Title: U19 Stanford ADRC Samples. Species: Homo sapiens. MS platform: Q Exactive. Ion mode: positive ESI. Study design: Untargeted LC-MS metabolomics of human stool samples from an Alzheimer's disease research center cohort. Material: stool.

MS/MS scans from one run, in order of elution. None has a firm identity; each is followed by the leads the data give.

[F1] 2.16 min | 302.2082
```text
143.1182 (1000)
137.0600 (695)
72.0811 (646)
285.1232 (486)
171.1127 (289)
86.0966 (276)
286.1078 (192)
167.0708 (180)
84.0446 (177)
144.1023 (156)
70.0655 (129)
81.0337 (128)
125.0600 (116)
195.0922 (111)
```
Likely formula C14H27N3O4 ([M+H]+, ion C14H28N3O4+). Confidence 0.85.
Chance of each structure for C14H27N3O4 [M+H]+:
  Ala-Val-Leu, CC(C)CC(NC(=O)C(NC(=O)C(C)N)C(C)C)C(=O)O 0.18
  Ala-Val-Ile, CCC(C)C(NC(=O)C(NC(=O)C(C)N)C(C)C)C(=O)O 0.09
  other 0.73
Peak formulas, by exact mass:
  m/z 70.0655 C4H8N+
  m/z 72.0811 C4H10N+
  m/z 81.0337 C5H5O+
  m/z 84.0446 C4H6NO+
  m/z 86.0966 C5H12N+
  m/z 125.0600 C7H9O2+
  m/z 137.0600 C8H9O2+
  m/z 143.1182 C7H15N2O+
  m/z 144.1023 C7H14NO2+
  m/z 171.1127 C8H15N2O2+

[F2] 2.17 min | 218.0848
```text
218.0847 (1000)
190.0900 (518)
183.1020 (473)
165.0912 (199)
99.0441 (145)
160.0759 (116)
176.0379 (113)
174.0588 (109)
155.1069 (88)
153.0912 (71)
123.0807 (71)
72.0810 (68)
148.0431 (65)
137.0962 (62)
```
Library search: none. Formula: undetermined. Losses from the precursor: CO to 190.0900, C3H6 to 176.0379. Fragments with one fitting formula: 155.1069 C9H15O2+, 137.0962 C9H13O+, 123.0807 C8H11O+, 99.0441 C5H7O2+, 72.0810 C4H10N+.

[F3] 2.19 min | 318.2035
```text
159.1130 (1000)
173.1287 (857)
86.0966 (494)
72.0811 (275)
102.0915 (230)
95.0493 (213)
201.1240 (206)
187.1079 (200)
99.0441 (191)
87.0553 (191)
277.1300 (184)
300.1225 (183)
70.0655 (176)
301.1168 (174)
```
Likely formula C14H27N3O5 ([M+H]+, ion C14H28N3O5+). A better scan would help confirm this. Confidence 0.74.
Chance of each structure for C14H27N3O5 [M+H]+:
  Ser-Val-Ile, CCC(C)C(NC(=O)C(NC(=O)C(N)CO)C(C)C)C(=O)O 0.10
  Ser-Val-Leu, CC(C)CC(NC(=O)C(NC(=O)C(N)CO)C(C)C)C(=O)O 0.04
  Ser-Leu-Val, CC(C)CC(NC(=O)C(N)CO)C(=O)NC(C(=O)O)C(C)C 0.03
  other 0.83
Peak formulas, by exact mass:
  m/z 70.0655 C4H8N+
  m/z 72.0811 C4H10N+
  m/z 86.0966 C5H12N+
  m/z 87.0553 C3H7N2O+
  m/z 95.0493 C6H7O+
  m/z 99.0441 C5H7O2+
  m/z 102.0915 C5H12NO+
  m/z 159.1130 C7H15N2O2+
  m/z 173.1287 C8H17N2O2+
  m/z 187.1079 C8H15N2O3+
  m/z 201.1240 C9H17N2O3+

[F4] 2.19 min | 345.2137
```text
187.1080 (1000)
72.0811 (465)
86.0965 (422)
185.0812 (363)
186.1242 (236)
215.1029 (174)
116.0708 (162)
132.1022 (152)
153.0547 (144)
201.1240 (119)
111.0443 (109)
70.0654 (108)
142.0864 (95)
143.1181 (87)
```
Likely formula C15H28N4O5 ([M+H]+, ion C15H29N4O5+). Confidence 0.87.
Chance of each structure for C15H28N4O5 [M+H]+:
  Val-Asn-Ile, CCC(C)C(NC(=O)C(CC(N)=O)NC(=O)C(N)C(C)C)C(=O)O 0.19
  Val-Asn-Leu, CC(C)CC(NC(=O)C(CC(N)=O)NC(=O)C(N)C(C)C)C(=O)O 0.05
  other 0.76
Peak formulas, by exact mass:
  m/z 70.0654 C4H8N+
  m/z 72.0811 C4H10N+
  m/z 86.0965 C5H12N+
  m/z 111.0443 C6H7O2+
  m/z 116.0708 C5H10NO2+
  m/z 132.1022 C6H14NO2+
  m/z 142.0864 C7H12NO2+
  m/z 143.1181 C7H15N2O+
  m/z 153.0547 C8H9O3+
  m/z 185.0812 C9H13O4+
  m/z 186.1242 C8H16N3O2+
  m/z 187.1080 C8H15N2O3+
  m/z 201.1240 C9H17N2O3+
  m/z 215.1029 C9H15N2O4+

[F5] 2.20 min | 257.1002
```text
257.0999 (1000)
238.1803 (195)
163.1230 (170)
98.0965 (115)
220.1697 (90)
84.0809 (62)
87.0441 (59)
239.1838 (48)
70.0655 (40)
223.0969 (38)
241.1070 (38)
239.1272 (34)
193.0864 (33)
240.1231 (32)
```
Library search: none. Formula: undetermined. Fragments with one fitting formula: 98.0965 C6H12N+, 87.0441 C4H7O2+, 84.0809 C5H10N+, 70.0655 C4H8N+. Commonly read as 84.0809 (lysine or pipecolate immonium), 70.0655 (proline immonium), though other structures fit.

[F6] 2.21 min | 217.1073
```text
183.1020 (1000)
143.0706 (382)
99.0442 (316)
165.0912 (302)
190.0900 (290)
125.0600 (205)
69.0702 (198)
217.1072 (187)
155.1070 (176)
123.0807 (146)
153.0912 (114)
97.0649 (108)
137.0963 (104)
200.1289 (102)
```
Composition C10H17O5+; not identified further. Confidence 0.97.
Peak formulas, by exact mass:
  m/z 69.0702 C5H9+
  m/z 97.0649 C6H9O+
  m/z 99.0442 C5H7O2+
  m/z 123.0807 C8H11O+ (C2H6O4 lost)
  m/z 125.0600 C7H9O2+ (C3H8O3 lost)
  m/z 137.0963 C9H13O+ (CH4O4 lost)
  m/z 143.0706 C7H11O3+ (C3H6O2 lost)
  m/z 153.0912 C9H13O2+ (CH2O2 + H2O lost)
  m/z 155.1070 C9H15O2+ (CH2O3 lost)
  m/z 217.1072 C10H17O5+ (precursor)

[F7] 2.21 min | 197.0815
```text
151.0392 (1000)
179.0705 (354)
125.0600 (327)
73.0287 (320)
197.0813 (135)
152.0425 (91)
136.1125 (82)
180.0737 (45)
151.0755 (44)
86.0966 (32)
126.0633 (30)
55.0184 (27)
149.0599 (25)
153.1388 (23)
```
[M+H]+ of C10H12O4; best candidate, uncertain: beta-Hydroxypropiovanillone, COc1cc(C(=O)CCO)ccc1O. Likely class: Organooxygen compounds. Confidence 0.56.
Chance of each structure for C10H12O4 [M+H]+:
  beta-Hydroxypropiovanillone, COc1cc(C(=O)CCO)ccc1O 0.56
  3-hydroxy-1-(3-hydroxy-4-methoxyphenyl)propan-1-one, COc1ccc(C(=O)CCO)cc1O 0.03
  other 0.41
Peak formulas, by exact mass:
  m/z 73.0287 C3H5O2+
  m/z 125.0600 C7H9O2+ (C3H4O2 lost)
  m/z 151.0392 C8H7O3+ (C2H6O lost)
  m/z 151.0755 C9H11O2+ (CH2O2 lost)
  m/z 179.0705 C10H11O3+ (H2O lost)
  m/z 197.0813 C10H13O4+ (precursor)

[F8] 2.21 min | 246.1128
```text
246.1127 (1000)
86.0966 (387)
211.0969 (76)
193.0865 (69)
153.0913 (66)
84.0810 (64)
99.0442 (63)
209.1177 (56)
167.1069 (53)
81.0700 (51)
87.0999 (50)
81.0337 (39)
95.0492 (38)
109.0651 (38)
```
Best ion formula, uncertain: C14H16NO3+. A better scan would help confirm this.

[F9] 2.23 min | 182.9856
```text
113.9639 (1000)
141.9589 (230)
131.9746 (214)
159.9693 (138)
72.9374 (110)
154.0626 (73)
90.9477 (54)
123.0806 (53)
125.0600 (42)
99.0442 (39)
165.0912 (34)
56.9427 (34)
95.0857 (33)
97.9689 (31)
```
Likely inorganic or metal-containing ion. Confidence 0.80.

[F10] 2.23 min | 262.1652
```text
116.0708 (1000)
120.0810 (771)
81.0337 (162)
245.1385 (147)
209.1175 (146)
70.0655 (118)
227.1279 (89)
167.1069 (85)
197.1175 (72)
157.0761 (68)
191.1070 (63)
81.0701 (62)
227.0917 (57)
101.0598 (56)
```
Best ion formula, uncertain: C12H24NO5+. Confidence 0.59.
Peak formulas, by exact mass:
  m/z 70.0655 C4H8N+
  m/z 81.0337 C5H5O+
  m/z 81.0701 C6H9+
  m/z 101.0598 C5H9O2+
  m/z 116.0708 C5H10NO2+
  m/z 120.0810 C8H10N+
  m/z 167.1069 C10H15O2+ (C2H9NO3 lost)
  m/z 191.1070 C12H15O2+ (H9NO3 lost)
  m/z 197.1175 C11H17O3+ (CH7NO2 lost)
  m/z 209.1175 C12H17O3+ (2 H2O + NH3 lost)
  m/z 227.1279 C12H19O4+ (H2O + NH3 lost)
  m/z 245.1385 C12H21O5+ (NH3 lost)

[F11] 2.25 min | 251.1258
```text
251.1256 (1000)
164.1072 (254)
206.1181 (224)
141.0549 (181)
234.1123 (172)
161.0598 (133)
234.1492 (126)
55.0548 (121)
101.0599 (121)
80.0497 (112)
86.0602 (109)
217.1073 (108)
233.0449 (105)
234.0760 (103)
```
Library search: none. Formula: undetermined. Fragments with one fitting formula: 141.0549 C7H9O3+, 101.0599 C5H9O2+, 86.0602 C4H8NO+, 80.0497 C5H6N+, 55.0548 C4H7+.

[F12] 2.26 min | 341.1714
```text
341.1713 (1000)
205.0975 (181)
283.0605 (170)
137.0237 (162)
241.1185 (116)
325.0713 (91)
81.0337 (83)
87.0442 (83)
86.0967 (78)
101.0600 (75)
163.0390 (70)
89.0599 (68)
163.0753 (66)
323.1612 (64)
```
Likely formula C16H24N2O6 ([M+H]+, ion C16H25N2O6+). Confidence 0.72.
Peak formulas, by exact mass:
  m/z 81.0337 C5H5O+
  m/z 86.0967 C5H12N+
  m/z 87.0442 C4H7O2+
  m/z 89.0599 C4H9O2+
  m/z 101.0600 C5H9O2+
  m/z 137.0237 C7H5O3+
  m/z 163.0390 C9H7O3+
  m/z 163.0753 C10H11O2+
  m/z 205.0975 C11H13N2O2+
  m/z 241.1185 C11H17N2O4+
  m/z 323.1612 C16H23N2O5+ (H2O lost)
  m/z 341.1713 C16H25N2O6+ (precursor)

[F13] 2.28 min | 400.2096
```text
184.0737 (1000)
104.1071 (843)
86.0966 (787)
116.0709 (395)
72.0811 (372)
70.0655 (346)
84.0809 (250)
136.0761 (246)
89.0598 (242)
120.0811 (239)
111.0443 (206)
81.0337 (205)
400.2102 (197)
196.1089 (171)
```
Likely formula C16H34NO8P ([M+H]+, ion C16H35NO8P+). Likely class: Glycerophospholipids. Confidence 0.83.
Peak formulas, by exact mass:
  m/z 70.0655 C4H8N+
  m/z 72.0811 C4H10N+
  m/z 81.0337 C5H5O+
  m/z 84.0809 C5H10N+
  m/z 86.0966 C5H12N+
  m/z 89.0598 C4H9O2+
  m/z 104.1071 C5H14NO+
  m/z 111.0443 C6H7O2+
  m/z 116.0709 C5H10NO2+
  m/z 120.0811 C8H10N+
  m/z 136.0761 C8H10NO+
  m/z 184.0737 C5H15NO4P+
  m/z 196.1089 C11H16O3+•
  m/z 400.2102 C16H35NO8P+ (precursor)

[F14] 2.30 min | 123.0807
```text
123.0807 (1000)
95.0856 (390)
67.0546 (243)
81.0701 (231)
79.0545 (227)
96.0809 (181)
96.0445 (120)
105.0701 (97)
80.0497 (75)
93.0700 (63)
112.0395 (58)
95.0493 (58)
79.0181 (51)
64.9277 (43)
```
Likely formula C8H10O ([M+H]+, ion C8H11O+). Confidence 0.81.
Peak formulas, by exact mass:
  m/z 67.0546 C5H7+ (C3H4O lost)
  m/z 79.0181 C5H3O+ (C3H8 lost)
  m/z 79.0545 C6H7+ (C2H4O lost)
  m/z 81.0701 C6H9+ (C2H2O lost)
  m/z 93.0700 C7H9+ (CH2O lost)
  m/z 95.0493 C6H7O+ (C2H4 lost)
  m/z 95.0856 C7H11+ (CO lost)
  m/z 105.0701 C8H9+ (H2O lost)
  m/z 123.0807 C8H11O+ (precursor)

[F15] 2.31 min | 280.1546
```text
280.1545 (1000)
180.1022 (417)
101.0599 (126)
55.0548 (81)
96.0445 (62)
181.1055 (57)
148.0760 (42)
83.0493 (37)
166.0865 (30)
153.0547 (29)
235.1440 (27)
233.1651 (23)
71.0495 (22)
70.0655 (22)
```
Best ion formula, uncertain: C15H22NO4+. Confidence 0.74.
Peak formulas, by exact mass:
  m/z 55.0548 C4H7+
  m/z 70.0655 C4H8N+
  m/z 71.0495 C4H7O+
  m/z 83.0493 C5H7O+
  m/z 96.0445 C5H6NO+
  m/z 101.0599 C5H9O2+
  m/z 148.0760 C9H10NO+
  m/z 153.0547 C8H9O3+
  m/z 166.0865 C9H12NO2+
  m/z 180.1022 C10H14NO2+
  m/z 280.1545 C15H22NO4+ (precursor)

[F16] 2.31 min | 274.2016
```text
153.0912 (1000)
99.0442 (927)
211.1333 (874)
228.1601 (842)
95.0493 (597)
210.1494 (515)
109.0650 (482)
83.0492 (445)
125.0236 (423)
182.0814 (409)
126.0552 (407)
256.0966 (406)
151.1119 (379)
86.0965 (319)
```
Best ion formula, uncertain: C14H28NO4+. A better scan would help confirm this. Confidence 0.79.
Peak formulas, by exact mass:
  m/z 83.0492 C5H7O+
  m/z 86.0965 C5H12N+
  m/z 95.0493 C6H7O+
  m/z 99.0442 C5H7O2+
  m/z 109.0650 C7H9O+
  m/z 125.0236 C6H5O3+
  m/z 126.0552 C6H8NO2+
  m/z 210.1494 C12H20NO2+ (C2H8O2 lost)
  m/z 211.1333 C12H19O3+ (C2H9NO lost)
  m/z 228.1601 C12H22NO3+ (C2H6O lost)

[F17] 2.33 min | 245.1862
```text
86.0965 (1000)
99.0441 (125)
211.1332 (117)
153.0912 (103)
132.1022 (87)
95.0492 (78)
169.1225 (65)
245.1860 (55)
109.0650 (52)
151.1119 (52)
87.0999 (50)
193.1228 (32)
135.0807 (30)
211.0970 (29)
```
Tentatively Leucylleucine, CC(C)CC(N)C(=O)NC(CC(C)C)C(=O)O or a related isomer (C12H24N2O3, [M+H]+). Confidence 0.63.
Chance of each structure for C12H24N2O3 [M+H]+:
  H-Leu-Ile-OH, CCC(C)C(NC(=O)C(N)CC(C)C)C(=O)O 0.06
  Leucylleucine, CC(C)CC(N)C(=O)NC(CC(C)C)C(=O)O 0.05
  other 0.89
Peak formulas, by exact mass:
  m/z 86.0965 C5H12N+
  m/z 95.0492 C6H7O+
  m/z 99.0441 C5H7O2+
  m/z 109.0650 C7H9O+
  m/z 132.1022 C6H14NO2+
  m/z 151.1119 C10H15O+ (C2H10N2O2 lost)
  m/z 153.0912 C9H13O2+ (C3H12N2O lost)
  m/z 169.1225 C10H17O2+ (C2H8N2O lost)
  m/z 245.1860 C12H25N2O3+ (precursor)

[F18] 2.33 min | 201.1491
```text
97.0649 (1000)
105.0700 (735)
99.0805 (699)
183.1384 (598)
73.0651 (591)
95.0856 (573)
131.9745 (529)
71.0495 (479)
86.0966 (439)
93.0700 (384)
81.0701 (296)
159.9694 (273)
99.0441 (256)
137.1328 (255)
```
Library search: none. Formula: undetermined. Losses from the precursor: H2O to 183.1384, CH2O2 + H2O to 137.1328. Fragments with one fitting formula: 137.1328 C10H17+, 99.0805 C6H11O+, 99.0441 C5H7O2+, 97.0649 C6H9O+, 95.0856 C7H11+, 81.0701 C6H9+, 73.0651 C4H9O+, 71.0495 C4H7O+.

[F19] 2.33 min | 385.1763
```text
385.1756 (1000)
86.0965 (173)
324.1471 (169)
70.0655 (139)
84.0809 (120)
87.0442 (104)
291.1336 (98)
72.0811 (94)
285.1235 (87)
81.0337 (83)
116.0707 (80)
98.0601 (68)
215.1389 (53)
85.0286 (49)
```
Best ion formula, uncertain: C21H25N2O5+. Confidence 0.79.
Peak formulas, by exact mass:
  m/z 70.0655 C4H8N+
  m/z 72.0811 C4H10N+
  m/z 81.0337 C5H5O+
  m/z 84.0809 C5H10N+
  m/z 85.0286 C4H5O2+
  m/z 86.0965 C5H12N+
  m/z 87.0442 C4H7O2+
  m/z 98.0601 C5H8NO+
  m/z 116.0707 C5H10NO2+
  m/z 215.1389 C10H19N2O3+
  m/z 285.1235 C16H17N2O3+
  m/z 291.1336 C15H19N2O4+ (C6H6O lost)
  m/z 324.1471 C19H20N2O3+•
  m/z 385.1756 C21H25N2O5+ (precursor)

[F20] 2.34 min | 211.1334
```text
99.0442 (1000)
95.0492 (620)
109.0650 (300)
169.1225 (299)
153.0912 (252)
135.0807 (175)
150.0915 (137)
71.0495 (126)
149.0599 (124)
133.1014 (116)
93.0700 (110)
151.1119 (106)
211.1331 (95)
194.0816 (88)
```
Likely formula C12H18O3 ([M+H]+, ion C12H19O3+). Confidence 0.87.
Peak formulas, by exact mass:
  m/z 71.0495 C4H7O+
  m/z 93.0700 C7H9+
  m/z 95.0492 C6H7O+
  m/z 99.0442 C5H7O2+
  m/z 109.0650 C7H9O+
  m/z 133.1014 C10H13+ (C2H6O3 lost)
  m/z 135.0807 C9H11O+ (C3H8O2 lost)
  m/z 149.0599 C9H9O2+ (C3H10O lost)
  m/z 151.1119 C10H15O+ (C2H4O2 lost)
  m/z 153.0912 C9H13O2+ (C3H6O lost)
  m/z 169.1225 C10H17O2+ (C2H2O lost)
  m/z 211.1331 C12H19O3+ (precursor)

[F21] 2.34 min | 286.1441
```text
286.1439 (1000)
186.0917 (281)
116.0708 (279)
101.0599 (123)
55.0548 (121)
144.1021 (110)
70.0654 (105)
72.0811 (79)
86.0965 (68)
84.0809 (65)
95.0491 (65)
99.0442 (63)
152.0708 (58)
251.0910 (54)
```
Likely formula C17H19NO3 ([M+H]+, ion C17H20NO3+). Confidence 0.80.
Peak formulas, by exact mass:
  m/z 55.0548 C4H7+
  m/z 70.0654 C4H8N+
  m/z 72.0811 C4H10N+
  m/z 84.0809 C5H10N+
  m/z 86.0965 C5H12N+
  m/z 95.0491 C6H7O+
  m/z 99.0442 C5H7O2+
  m/z 101.0599 C5H9O2+
  m/z 116.0708 C5H10NO2+
  m/z 144.1021 C7H14NO2+
  m/z 152.0708 C8H10NO2+
  m/z 186.0917 C12H12NO+
  m/z 286.1439 C17H20NO3+ (precursor)

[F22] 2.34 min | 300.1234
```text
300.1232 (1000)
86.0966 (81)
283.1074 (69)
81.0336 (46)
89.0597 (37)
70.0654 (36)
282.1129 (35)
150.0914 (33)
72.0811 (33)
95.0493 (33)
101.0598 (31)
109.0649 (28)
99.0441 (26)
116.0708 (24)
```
Best ion formula, uncertain: C17H18NO4+. Confidence 0.63.
Peak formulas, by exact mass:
  m/z 70.0654 C4H8N+
  m/z 72.0811 C4H10N+
  m/z 81.0336 C5H5O+
  m/z 86.0966 C5H12N+
  m/z 95.0493 C6H7O+
  m/z 99.0441 C5H7O2+
  m/z 101.0598 C5H9O2+
  m/z 109.0649 C7H9O+
  m/z 116.0708 C5H10NO2+
  m/z 150.0914 C9H12NO+
  m/z 282.1129 C17H16NO3+ (H2O lost)
  m/z 300.1232 C17H18NO4+ (precursor)

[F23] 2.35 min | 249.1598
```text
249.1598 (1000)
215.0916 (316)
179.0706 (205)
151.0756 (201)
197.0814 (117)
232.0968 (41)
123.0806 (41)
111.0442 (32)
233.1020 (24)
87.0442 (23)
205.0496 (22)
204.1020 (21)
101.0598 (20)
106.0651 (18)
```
Composition C14H21N2O2+; not identified further. A better scan would help confirm this.

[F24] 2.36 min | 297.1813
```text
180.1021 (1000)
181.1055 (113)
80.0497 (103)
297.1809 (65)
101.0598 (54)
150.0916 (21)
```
Best ion formula, uncertain: C15H25N2O4+. A better scan would help confirm this. Confidence 0.74.
Peak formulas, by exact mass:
  m/z 80.0497 C5H6N+
  m/z 101.0598 C5H9O2+
  m/z 180.1021 C10H14NO2+
  m/z 297.1809 C15H25N2O4+ (precursor)

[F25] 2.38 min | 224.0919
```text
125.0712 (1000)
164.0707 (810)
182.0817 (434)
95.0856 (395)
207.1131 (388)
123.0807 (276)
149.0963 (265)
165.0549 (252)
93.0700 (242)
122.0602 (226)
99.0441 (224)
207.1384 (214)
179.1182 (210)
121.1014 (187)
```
Likely formula C11H13NO4 ([M+H]+, ion C11H14NO4+). Confidence 0.93.
Peak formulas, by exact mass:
  m/z 93.0700 C7H9+
  m/z 95.0856 C7H11+
  m/z 99.0441 C5H7O2+
  m/z 121.1014 C9H13+
  m/z 122.0602 C7H8NO+
  m/z 123.0807 C8H11O+
  m/z 149.0963 C10H13O+ (CHNO3 lost)
  m/z 164.0707 C9H10NO2+ (C2H4O2 lost)
  m/z 165.0549 C9H9O3+ (C2H5NO lost)
  m/z 182.0817 C9H12NO3+ (C2H2O lost)

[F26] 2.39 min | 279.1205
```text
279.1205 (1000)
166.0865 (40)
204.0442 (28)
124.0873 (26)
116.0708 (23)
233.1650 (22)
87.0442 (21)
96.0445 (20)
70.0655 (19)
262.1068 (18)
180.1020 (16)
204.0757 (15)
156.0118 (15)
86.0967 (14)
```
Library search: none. Formula: undetermined. Fragments with one fitting formula: 124.0873 C6H10N3+, 116.0708 C5H10NO2+, 96.0445 C5H6NO+, 87.0442 C4H7O2+, 86.0967 C5H12N+, 70.0655 C4H8N+. Commonly read as 86.0967 (leucine or isoleucine immonium), 70.0655 (proline immonium), though other structures fit.

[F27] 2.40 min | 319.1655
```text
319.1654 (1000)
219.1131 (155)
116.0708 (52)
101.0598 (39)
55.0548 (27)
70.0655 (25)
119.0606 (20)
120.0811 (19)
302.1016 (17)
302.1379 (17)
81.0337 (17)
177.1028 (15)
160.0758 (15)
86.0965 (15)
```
Best ion formula, uncertain: C17H23N2O4+. This spectrum alone may not be enough to confirm it. Confidence 0.64.
Peak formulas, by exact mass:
  m/z 55.0548 C4H7+
  m/z 70.0655 C4H8N+
  m/z 81.0337 C5H5O+
  m/z 86.0965 C5H12N+
  m/z 101.0598 C5H9O2+
  m/z 116.0708 C5H10NO2+
  m/z 119.0606 C7H7N2+
  m/z 120.0811 C8H10N+
  m/z 160.0758 C10H10NO+
  m/z 177.1028 C10H13N2O+
  m/z 219.1131 C12H15N2O2+
  m/z 302.1379 C17H20NO4+ (NH3 lost)
  m/z 319.1654 C17H23N2O4+ (precursor)

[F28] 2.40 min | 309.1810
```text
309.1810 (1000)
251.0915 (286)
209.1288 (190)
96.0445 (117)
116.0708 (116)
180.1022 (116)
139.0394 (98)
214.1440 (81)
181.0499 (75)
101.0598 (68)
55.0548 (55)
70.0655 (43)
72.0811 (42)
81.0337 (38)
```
Composition C16H25N2O4+; not identified further. A better scan would help confirm this. Confidence 0.94.
Peak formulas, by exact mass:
  m/z 55.0548 C4H7+
  m/z 70.0655 C4H8N+
  m/z 72.0811 C4H10N+
  m/z 81.0337 C5H5O+
  m/z 96.0445 C5H6NO+
  m/z 101.0598 C5H9O2+
  m/z 116.0708 C5H10NO2+
  m/z 139.0394 C7H7O3+
  m/z 180.1022 C10H14NO2+
  m/z 181.0499 C9H9O4+
  m/z 209.1288 C11H17N2O2+
  m/z 214.1440 C11H20NO3+ (C5H5NO lost)
  m/z 309.1810 C16H25N2O4+ (precursor)

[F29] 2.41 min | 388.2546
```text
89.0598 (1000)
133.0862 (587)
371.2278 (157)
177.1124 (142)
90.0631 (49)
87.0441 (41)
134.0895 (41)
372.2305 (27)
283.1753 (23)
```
Likely Octaethylene glycol, OCCOCCOCCOCCOCCOCCOCCOCCO (C16H34O9, [M+NH4]+). Likely class: Organooxygen compounds. Confidence 0.90.
Chance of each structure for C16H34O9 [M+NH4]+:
  Octaethylene glycol, OCCOCCOCCOCCOCCOCCOCCOCCO 0.90
  other 0.10
Peak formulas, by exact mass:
  m/z 87.0441 C4H7O2+
  m/z 89.0598 C4H9O2+
  m/z 133.0862 C6H13O3+
  m/z 177.1124 C8H17O4+
  m/z 371.2278 C16H35O9+ (NH3 lost)
